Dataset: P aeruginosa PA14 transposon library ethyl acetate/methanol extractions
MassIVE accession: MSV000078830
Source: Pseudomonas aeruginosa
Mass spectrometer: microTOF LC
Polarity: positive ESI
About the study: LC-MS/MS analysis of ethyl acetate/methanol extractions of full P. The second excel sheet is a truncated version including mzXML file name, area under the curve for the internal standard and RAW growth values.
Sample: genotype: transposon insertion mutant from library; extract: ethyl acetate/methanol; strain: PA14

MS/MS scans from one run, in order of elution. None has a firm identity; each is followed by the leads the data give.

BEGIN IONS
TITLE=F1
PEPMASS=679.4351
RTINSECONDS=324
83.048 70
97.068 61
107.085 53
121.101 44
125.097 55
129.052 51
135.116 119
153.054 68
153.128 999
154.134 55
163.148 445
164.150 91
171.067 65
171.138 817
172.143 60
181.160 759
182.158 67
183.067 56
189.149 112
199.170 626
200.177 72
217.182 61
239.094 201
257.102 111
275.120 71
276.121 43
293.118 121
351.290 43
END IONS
[M+H]+ of C34H62O13; a weak lead is CCCCCCCCCC(CC(=O)OC(CCCCCCC)CC(=O)O)OC1OC(C)C(O)C(O)C1OC1OC(C)C(O)C(O)C1O or something close to it. Likely class: Fatty Acyls.
Fragment ions: 351.290: C22H39O3+; 293.118: C19H17O3+; 257.102: C12H17O6+; 239.094: C12H15O5+; 217.182: C12H25O3+; 199.170: C12H23O2+; 189.149: C10H21O3+; 183.067: C9H11O4+; 181.160: C12H21O+; 171.138: C10H19O2+; 171.067: C8H11O4+; 163.148: C12H19+; 153.128: C10H17O+; 153.054: C8H9O3+; 135.116: C10H15+; 125.097: C8H13O+; 121.101: C9H13+; 107.085: C8H11+; 83.048: C5H7O+
Chance of each structure for C34H62O13 [M+H]+: CCCCCCCCCC(CC(=O)OC(CCCCCCC)CC(=O)O)OC1OC(C)C(O)C(O)C1OC1OC(C)C(O)C(O)C1O 0.18; CCCCCCCCCC(CC(=O)O)OC(=O)CC(CCCCCCC)OC1OC(C)C(O)C(O)C1OC1OC(C)C(O)C(O)C1O 0.14; not listed 0.68

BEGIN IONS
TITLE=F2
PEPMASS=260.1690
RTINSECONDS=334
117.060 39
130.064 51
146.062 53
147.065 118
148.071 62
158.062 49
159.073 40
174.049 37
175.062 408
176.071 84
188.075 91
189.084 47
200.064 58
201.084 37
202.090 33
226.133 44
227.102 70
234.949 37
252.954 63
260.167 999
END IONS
Probably not a sample metabolite as such: calcium adduct ion, CaC15H26N+. This scan alone may not settle the call.

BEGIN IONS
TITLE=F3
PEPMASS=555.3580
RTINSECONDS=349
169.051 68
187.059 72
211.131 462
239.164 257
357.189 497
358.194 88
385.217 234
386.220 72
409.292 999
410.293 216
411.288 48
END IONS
[M+Na]+ of C28H52O9; a weak lead is CCCCCCCCCC(CC(=O)O)OC(=O)CC(CCCCCCC)OC1OC(C)C(O)C(O)C1O or something close to it.
Fragment ions: 409.292: C22H42NaO5+; 385.217: C18H34NaO7+; 169.051: C8H9O4+
Chance of each structure for C28H52O9 [M+Na]+: CCCCCCCCCC(CC(=O)O)OC(=O)CC(CCCCCCC)OC1OC(C)C(O)C(O)C1O 0.40; CCCCCCCCCC(CC(=O)OC(CCCCCCC)CC(=O)O)OC1OC(C)C(O)C(O)C1O 0.15; not listed 0.45

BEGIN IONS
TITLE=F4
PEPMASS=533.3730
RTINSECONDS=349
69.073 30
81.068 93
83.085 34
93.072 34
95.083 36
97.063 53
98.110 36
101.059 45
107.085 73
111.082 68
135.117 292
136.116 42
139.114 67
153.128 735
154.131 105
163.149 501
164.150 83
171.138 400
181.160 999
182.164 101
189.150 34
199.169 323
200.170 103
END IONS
[M+H]+ of C28H52O9; a weak lead is CCCCCCCCCC(CC(=O)OC(CCCCCCC)CC(=O)O)OC1OC(C)C(O)C(O)C1O or something close to it.
Fragment ions: 199.169: C12H23O2+; 181.160: C12H21O+; 171.138: C10H19O2+; 163.149: C12H19+; 153.128: C10H17O+; 135.117: C10H15+; 111.082: C7H11O+; 107.085: C8H11+; 101.059: C5H9O2+; 97.063: C6H9O+; 81.068: C6H9+
Chance of each structure for C28H52O9 [M+H]+: CCCCCCCCCC(CC(=O)OC(CCCCCCC)CC(=O)O)OC1OC(C)C(O)C(O)C1O 0.26; CCCCCCCCCC(CC(=O)O)OC(=O)CC(CCCCCCC)OC1OC(C)C(O)C(O)C1O 0.18; not listed 0.56

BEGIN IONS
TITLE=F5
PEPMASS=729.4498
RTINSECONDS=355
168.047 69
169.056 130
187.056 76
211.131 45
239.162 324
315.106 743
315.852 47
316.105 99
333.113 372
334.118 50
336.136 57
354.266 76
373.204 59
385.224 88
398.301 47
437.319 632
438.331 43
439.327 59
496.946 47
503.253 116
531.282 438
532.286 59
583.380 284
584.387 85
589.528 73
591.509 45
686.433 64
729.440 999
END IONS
C36H66NaO13+; most likely C36H66O13 as [M+Na]+. No structure assigned. This scan alone may not settle the call.
Fragment ions: 729.440: precursor; 583.380: C30H56NaO9+; 503.253: C24H39O11+; 439.327: C22H47O8+; 437.319: C24H46NaO5+
Chance of each structure for C36H66O13 [M+Na]+: CCCCCCCCCCCC(CC(=O)OC(CCCCCCC)CC(=O)O)OC1OC(C)C(O)C(O)C1OC1OC(C)C(O)C(O)C1O (in silico) 0.14; not listed 0.86

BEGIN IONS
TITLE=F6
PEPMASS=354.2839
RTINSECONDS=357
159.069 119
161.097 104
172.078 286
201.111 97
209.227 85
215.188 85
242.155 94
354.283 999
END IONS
Tentative composition C24H36NO+. This scan alone may not settle the call.

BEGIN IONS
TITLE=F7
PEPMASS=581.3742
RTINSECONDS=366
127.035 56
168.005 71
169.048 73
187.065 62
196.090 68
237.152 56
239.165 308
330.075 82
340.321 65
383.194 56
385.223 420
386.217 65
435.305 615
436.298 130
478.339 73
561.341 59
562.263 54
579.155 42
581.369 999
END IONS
C30H54NaO9+; most likely C30H54O9 as [M+Na]+. No structure assigned. This scan alone may not settle the call.
Fragment ions: 581.369: precursor; 435.305: C24H44NaO5+; 239.165: C14H23O3+; 127.035: C4H8NaO3+
Chance of each structure for C30H54O9 [M+Na]+: CCCCCCCC=CC(CC(=O)O)OC(=O)CC(CCCCCCCCC)OC1OC(C)C(O)C(O)C1O (in silico) 0.11; CCCCCCC=CCCCC(CC(=O)OC(CCCCCCC)CC(=O)O)OC1OC(C)C(O)C(O)C1O 0.04; not listed 0.85

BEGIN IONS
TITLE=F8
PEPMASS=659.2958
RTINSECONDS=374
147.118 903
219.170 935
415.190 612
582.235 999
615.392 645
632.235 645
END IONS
Tentative composition C33H50NaO8P2+. Another ion of the same compound would help confirm this.
Fragment ions: 219.170: C13H24NaO+; 147.118: C11H15+
